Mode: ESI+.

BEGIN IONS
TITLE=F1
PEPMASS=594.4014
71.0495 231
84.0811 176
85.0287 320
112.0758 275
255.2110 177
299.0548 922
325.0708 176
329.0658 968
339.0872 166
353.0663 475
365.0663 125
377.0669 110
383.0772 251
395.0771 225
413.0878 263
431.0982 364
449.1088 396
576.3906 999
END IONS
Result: Ion formula probably C33H56NO8+. This scan alone may not settle the call. It comes off at 8.3 min.

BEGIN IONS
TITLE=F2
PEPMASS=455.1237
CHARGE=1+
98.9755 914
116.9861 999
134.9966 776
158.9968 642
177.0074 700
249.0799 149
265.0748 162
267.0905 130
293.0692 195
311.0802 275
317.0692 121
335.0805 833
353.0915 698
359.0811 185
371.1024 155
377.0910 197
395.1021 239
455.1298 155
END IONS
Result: Losses from the precursor: C2H4O2 to 395.1021. Formula candidates: C18H23N4O8S+ (score 0.17, explains 100%). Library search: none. It comes off at 8.4 min.

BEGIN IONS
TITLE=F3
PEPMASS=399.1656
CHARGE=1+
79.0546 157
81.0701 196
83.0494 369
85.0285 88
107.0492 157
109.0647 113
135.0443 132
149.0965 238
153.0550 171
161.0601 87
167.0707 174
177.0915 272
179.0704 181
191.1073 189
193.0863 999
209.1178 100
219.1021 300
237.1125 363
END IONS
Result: Ion C20H23N4O5+, likely [M+H]+ of C20H22N4O5; structure open. This scan alone may not settle the call. It comes off at 8.4 min.
Assigned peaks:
  79.0546 C6H7+
  81.0701 C6H9+
  83.0494 C5H7O+
  85.0285 C4H5O2+
  107.0492 C7H7O+
  109.0647 C7H9O+
  135.0443 C8H7O2+
  149.0965 C10H13O+
  153.0550 C8H9O3+
  161.0601 C10H9O2+
  167.0707 C9H11O3+
  177.0915 C11H13O2+
  179.0704 C10H11O3+
  191.1073 C12H15O2+
  193.0863 C11H13O3+
  209.1178 C12H17O3+
  219.1021 C13H15O3+
Candidates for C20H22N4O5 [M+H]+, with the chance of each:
  NC(C(=O)NCC(=O)NC(C(=O)NCC(=O)O)c1ccccc1)c1ccccc1 (in silico): 0.11
  something else: 0.89

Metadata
Organism: Solanum lycopersicum
MS platform: Q Exactive
This injection: material: Surface; method: Scherzo column, positive ESI, Q Exactive; extract: moist swab (50% ethanol)
Data set: Tomato Endophyte Positive Mode
MassIVE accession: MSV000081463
